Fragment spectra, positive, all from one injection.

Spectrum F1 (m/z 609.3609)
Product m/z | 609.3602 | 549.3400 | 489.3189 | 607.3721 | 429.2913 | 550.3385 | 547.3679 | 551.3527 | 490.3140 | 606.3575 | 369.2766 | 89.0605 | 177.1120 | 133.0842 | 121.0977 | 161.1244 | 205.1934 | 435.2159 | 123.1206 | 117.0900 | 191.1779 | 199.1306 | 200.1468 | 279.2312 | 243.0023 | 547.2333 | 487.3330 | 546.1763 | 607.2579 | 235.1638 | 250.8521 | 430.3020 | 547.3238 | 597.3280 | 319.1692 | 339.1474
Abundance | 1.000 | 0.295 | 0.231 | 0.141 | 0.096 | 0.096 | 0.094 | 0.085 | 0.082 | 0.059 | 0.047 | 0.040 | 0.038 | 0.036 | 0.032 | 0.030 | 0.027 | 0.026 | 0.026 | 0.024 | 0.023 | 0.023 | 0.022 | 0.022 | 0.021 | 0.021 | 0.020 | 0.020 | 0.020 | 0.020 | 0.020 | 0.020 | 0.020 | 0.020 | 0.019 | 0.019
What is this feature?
Neutral losses: C2H4O2 to 549.3400. By mass alone: 121.0977 C4H13N2O2+. No confident formula. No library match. Retention time: 7.0 min.

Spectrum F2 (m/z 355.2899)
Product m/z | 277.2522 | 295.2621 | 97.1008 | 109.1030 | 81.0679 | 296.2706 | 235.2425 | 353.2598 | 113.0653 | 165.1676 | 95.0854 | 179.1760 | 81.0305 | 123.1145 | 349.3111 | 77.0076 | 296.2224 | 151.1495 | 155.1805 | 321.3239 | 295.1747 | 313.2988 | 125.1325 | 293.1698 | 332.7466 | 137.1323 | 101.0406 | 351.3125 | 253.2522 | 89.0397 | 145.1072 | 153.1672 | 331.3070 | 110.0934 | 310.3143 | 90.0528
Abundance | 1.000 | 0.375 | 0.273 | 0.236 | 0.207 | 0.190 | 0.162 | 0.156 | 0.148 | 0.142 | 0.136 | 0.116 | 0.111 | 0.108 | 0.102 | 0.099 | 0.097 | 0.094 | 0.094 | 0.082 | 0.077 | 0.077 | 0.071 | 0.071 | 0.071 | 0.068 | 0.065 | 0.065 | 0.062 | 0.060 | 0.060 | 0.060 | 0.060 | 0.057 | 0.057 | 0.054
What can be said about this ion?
By mass alone: 137.1323 C10H17+, 125.1325 C9H17+, 97.1008 C7H13+, 95.0854 C7H11+. No confident formula. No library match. Retention time: 7.4 min.

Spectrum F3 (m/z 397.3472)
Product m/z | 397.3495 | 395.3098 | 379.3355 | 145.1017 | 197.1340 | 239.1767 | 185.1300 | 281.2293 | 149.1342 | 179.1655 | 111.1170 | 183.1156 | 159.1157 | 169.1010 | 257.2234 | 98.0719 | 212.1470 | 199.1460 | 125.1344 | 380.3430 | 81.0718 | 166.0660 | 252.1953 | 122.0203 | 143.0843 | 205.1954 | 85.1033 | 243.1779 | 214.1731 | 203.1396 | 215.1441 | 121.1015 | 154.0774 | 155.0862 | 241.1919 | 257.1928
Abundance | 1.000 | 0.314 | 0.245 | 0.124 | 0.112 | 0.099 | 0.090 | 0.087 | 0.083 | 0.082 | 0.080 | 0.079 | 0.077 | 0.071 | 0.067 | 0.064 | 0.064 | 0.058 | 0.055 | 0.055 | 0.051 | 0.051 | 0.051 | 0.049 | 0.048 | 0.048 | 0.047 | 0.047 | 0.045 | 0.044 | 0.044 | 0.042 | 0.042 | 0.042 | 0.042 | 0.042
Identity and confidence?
Neutral losses: H2O to 379.3355. By mass alone: 169.1010 C13H13+, 155.0862 C12H11+, 145.1017 C11H13+, 121.1015 C9H13+, 111.1170 C8H15+. No confident formula. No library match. Retention time: 8.2 min.

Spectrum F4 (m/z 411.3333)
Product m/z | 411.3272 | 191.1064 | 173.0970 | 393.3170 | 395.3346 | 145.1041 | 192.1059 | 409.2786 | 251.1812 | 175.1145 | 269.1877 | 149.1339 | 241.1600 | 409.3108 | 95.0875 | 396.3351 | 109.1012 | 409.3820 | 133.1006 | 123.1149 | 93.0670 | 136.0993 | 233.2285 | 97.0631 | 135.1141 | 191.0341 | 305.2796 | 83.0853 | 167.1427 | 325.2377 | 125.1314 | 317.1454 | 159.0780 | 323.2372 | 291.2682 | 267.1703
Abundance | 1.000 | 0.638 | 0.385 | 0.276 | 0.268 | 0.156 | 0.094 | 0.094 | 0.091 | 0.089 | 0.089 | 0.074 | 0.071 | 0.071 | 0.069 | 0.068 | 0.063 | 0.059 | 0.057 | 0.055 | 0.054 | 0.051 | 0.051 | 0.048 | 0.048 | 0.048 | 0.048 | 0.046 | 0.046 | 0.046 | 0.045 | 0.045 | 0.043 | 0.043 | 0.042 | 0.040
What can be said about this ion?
By mass alone: 109.1012 C8H13+, 83.0853 C6H11+. No confident formula. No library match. Retention time: 7.7 min.

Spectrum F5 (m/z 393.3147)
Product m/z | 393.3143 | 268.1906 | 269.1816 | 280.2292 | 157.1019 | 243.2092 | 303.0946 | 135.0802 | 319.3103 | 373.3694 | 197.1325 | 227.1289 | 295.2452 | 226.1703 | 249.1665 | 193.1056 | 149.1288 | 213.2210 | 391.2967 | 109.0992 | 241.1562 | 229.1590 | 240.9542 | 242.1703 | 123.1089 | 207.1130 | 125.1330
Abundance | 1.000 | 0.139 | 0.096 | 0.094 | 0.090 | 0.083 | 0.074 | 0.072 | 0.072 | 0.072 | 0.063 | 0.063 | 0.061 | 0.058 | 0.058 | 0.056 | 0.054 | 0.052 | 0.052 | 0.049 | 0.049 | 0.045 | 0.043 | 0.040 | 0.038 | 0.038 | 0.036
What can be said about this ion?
Ion formula probably C28H41O+. A better scan would help confirm this. Retention time: 9.0 min.

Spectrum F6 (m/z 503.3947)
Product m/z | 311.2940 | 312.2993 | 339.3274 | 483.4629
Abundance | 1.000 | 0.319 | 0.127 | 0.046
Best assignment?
Ion formula probably C28H55O7+. A better scan would help confirm this. Estimated probability 0.78. Retention time: 8.7 min.
Fragment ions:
  311.2940 = C20H39O2+ (loss of C8H16O5)

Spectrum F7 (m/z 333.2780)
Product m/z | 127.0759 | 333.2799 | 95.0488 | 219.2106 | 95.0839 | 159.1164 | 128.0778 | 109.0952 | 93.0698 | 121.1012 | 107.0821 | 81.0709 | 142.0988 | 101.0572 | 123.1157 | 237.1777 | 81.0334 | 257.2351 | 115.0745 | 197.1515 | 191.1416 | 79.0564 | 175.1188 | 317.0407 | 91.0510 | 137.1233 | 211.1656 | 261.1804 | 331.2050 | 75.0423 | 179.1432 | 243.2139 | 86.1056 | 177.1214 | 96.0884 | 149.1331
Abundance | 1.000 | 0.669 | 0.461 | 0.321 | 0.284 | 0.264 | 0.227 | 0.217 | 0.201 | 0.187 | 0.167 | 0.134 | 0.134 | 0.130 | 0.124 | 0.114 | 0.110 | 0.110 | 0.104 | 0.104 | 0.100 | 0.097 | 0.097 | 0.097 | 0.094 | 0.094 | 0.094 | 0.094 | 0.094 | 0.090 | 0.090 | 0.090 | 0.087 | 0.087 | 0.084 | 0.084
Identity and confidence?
Ion formula probably C22H37O2+. A better scan would help confirm this. Estimated probability 0.84. Retention time: 7.0 min.
Fragment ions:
  81.0334 = C5H5O+
  81.0709 = C6H9+
  93.0698 = C7H9+
  95.0488 = C6H7O+
  115.0745 = C6H11O2+
  121.1012 = C9H13+
  127.0759 = C7H11O2+
  149.1331 = C11H17+ (loss of C11H20O2)
  159.1164 = C12H15+ (loss of C10H22O2)
  179.1432 = C12H19O+ (loss of C10H18O)
  219.2106 = C16H27+ (loss of C6H10O2)
  333.2799 = precursor
Candidates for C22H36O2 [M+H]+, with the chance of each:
  Ganaxolone, CC(=O)C1CCC2C3CCC4CC(C)(O)CCC4(C)C3CCC12C, p=0.23
  CCCOC1CCC2C3CCC4=CC(O)CCC4(C)C3CCC12C, p=0.03
  other, p=0.74

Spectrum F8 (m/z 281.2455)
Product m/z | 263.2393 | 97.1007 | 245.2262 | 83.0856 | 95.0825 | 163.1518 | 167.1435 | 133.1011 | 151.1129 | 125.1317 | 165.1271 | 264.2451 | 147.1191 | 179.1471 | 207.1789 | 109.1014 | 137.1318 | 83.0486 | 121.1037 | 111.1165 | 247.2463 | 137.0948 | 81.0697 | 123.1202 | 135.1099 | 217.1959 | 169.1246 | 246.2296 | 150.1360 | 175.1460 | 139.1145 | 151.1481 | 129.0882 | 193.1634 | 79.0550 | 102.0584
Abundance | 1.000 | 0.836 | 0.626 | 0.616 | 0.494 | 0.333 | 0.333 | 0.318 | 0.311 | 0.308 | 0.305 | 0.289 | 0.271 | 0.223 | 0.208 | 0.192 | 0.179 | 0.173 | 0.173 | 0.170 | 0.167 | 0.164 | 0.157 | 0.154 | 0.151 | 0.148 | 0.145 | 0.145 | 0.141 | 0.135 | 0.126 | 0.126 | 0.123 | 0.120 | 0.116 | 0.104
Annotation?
By mass alone: 165.1271 C11H17O+, 151.1481 C11H19+, 111.1165 C8H15+, 97.1007 C7H13+, 81.0697 C6H9+. No confident formula. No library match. Retention time: 7.3 min.

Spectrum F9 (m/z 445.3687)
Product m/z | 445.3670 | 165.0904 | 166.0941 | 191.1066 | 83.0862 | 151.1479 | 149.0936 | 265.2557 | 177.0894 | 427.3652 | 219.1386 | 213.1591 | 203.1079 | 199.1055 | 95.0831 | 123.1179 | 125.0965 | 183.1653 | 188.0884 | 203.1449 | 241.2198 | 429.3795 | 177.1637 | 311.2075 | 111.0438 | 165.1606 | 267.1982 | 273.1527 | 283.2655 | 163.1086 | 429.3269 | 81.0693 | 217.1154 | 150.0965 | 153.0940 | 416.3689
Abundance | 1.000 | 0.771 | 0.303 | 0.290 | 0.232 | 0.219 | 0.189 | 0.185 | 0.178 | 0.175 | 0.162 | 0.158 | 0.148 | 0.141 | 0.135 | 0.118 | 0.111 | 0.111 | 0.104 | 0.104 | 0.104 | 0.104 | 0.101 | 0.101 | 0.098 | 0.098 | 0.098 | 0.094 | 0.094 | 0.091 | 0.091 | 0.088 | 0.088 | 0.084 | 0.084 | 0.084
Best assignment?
Ion formula probably C29H49O3+. Retention time: 7.5 min.

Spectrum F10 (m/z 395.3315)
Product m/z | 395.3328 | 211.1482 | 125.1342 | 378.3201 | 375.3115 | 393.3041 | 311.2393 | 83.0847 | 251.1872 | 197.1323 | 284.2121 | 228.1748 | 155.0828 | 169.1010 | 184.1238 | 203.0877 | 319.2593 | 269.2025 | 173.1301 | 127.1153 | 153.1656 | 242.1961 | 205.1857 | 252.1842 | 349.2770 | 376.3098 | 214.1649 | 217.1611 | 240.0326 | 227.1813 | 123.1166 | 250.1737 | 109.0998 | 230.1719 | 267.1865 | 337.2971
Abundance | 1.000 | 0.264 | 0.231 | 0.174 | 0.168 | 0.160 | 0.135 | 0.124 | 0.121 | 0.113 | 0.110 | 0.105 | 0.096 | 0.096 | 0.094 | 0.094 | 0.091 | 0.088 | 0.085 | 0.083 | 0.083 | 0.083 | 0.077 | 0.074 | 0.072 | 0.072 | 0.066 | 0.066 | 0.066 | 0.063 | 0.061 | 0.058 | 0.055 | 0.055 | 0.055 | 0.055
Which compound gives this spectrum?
Ion formula probably C28H43O+. Retention time: 8.0 min.

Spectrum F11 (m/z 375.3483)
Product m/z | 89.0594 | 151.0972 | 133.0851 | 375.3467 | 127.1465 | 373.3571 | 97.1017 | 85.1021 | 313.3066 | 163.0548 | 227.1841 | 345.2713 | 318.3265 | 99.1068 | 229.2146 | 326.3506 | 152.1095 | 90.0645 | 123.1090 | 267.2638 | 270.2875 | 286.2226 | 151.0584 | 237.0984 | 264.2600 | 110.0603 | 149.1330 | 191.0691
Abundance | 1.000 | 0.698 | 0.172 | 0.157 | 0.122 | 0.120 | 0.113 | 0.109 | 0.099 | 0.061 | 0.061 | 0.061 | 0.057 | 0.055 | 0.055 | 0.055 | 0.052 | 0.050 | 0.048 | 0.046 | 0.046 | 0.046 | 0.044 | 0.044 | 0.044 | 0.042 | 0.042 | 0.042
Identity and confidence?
[M+H]+ of C22H46O4; a weak lead is 2-[2-(2-hexadecoxyethoxy)ethoxy]ethanol, CCCCCCCCCCCCCCCCOCCOCCOCCO or something close to it. A better scan would help confirm this. Estimated probability 0.58. Retention time: 8.0 min.
Fragment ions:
  85.1021 = C6H13+
  97.1017 = C7H13+
  149.1330 = C11H17+
  151.0972 = C6H15O4+
  375.3467 = precursor
Candidates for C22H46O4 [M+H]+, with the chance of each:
  2-[2-(2-hexadecoxyethoxy)ethoxy]ethanol, CCCCCCCCCCCCCCCCOCCOCCOCCO, p=0.58
  other, p=0.42

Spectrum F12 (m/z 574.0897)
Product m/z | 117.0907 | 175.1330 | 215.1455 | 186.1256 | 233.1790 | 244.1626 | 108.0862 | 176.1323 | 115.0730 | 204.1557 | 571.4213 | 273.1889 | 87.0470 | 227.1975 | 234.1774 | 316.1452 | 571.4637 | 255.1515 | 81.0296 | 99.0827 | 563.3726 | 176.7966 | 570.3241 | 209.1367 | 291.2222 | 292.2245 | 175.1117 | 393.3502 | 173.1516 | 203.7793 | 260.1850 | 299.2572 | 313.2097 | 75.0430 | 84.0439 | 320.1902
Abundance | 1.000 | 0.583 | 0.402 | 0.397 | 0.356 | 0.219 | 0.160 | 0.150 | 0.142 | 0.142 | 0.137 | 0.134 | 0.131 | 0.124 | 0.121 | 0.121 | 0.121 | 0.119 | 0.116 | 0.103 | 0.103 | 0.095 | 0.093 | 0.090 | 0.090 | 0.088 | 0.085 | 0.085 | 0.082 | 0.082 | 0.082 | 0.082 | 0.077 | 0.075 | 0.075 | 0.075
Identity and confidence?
By mass alone: 117.0907 C6H13O2+, 84.0439 C4H6NO+. No confident formula. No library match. Retention time: 9.0 min.

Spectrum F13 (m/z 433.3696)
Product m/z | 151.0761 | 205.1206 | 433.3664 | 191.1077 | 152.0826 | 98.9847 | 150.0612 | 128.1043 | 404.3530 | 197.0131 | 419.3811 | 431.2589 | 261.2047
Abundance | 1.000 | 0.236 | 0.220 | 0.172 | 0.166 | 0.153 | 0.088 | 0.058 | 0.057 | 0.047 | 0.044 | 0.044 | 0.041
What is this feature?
Ion formula probably C28H49O3+. A better scan would help confirm this. Estimated probability 0.78. Retention time: 7.9 min.
Fragment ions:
  151.0761 = C9H11O2+
  152.0826 = C9H12O2+•
  191.1077 = C12H15O2+
  433.3664 = precursor

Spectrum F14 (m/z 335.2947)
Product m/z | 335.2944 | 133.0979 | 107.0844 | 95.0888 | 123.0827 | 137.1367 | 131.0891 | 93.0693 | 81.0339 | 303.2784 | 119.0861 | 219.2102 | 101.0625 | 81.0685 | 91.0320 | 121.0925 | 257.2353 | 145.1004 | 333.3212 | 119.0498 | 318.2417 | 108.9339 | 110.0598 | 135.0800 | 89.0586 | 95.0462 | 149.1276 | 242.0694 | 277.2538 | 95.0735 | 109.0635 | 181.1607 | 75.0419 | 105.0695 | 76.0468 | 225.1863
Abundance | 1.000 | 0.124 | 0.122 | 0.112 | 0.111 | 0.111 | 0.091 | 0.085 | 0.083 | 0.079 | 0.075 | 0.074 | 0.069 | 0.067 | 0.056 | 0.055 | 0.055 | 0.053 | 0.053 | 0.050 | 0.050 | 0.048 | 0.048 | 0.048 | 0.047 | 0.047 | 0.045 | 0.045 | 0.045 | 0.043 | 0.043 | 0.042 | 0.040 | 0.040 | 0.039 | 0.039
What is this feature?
Ion formula probably C22H39O2+. Retention time: 7.3 min.

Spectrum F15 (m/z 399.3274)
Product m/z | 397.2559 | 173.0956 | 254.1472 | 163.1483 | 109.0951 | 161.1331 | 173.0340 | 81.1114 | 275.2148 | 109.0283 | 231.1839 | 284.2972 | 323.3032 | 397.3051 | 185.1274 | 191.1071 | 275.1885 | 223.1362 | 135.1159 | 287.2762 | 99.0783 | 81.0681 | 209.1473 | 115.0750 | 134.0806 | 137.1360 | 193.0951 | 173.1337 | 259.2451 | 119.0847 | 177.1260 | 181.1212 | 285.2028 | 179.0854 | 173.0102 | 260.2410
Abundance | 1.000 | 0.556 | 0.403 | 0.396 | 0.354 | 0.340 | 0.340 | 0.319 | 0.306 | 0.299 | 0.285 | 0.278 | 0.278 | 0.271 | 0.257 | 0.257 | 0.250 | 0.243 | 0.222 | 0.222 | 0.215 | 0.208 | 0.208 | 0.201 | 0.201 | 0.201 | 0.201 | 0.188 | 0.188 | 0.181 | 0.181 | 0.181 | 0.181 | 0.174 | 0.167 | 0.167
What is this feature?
By mass alone: 163.1483 C12H19+, 161.1331 C12H17+, 115.0750 C6H11O2+, 109.0283 C6H5O2+. No confident formula. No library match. Retention time: 7.2 min.

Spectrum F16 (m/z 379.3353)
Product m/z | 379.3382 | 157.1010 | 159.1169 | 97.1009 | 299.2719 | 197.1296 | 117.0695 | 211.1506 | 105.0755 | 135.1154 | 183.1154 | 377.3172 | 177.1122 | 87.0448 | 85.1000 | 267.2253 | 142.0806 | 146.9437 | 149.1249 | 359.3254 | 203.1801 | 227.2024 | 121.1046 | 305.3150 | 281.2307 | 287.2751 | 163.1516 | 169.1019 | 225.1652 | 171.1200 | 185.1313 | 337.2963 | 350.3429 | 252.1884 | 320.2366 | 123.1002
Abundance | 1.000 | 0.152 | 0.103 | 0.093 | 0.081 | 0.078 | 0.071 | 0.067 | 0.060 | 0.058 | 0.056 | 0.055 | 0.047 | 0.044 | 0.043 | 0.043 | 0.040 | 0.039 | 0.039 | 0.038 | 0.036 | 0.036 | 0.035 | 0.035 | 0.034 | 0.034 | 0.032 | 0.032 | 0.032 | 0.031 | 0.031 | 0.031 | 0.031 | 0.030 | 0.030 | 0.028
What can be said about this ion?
Ion formula probably C28H43+. Another ion of the same compound would help confirm this. Retention time: 8.2 min.

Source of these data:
Organism or sample type: Homo sapiens
MS platform: maXis
Study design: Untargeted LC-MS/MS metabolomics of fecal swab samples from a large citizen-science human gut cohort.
Clinical group: healthy
Material: feces
Extract: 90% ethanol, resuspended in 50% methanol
Study: AmericanGut3K dataset
Tags: Fecal
